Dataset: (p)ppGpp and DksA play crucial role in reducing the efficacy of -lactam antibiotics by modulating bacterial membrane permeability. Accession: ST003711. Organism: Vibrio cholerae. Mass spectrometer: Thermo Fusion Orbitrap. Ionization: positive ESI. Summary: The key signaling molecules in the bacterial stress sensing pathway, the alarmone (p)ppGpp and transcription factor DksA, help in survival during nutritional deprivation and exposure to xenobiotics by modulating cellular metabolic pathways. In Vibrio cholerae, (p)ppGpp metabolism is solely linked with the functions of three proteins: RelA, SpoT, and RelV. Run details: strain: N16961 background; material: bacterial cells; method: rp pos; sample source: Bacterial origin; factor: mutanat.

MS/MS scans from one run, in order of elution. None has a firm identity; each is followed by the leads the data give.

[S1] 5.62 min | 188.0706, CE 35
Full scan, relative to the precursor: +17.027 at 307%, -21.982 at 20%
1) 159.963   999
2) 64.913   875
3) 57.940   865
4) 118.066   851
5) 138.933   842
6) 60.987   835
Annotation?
Tentative composition C11H10NO2+. Some main peaks are unassigned, so the spectrum may be mixed.

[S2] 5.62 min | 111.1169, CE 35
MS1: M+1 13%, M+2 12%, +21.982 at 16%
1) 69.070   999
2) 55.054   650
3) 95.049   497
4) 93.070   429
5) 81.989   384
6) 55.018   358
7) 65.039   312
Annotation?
Ion formula C8H15+; adduct and structure open.

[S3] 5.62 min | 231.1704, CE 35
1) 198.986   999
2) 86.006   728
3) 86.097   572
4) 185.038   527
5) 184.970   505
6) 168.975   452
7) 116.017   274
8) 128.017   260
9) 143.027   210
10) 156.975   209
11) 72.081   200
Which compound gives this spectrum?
Tentative composition C11H23N2O3+. A better scan would help confirm this. Some main peaks are unassigned, so the spectrum may be mixed. The spectrum may be mixed.
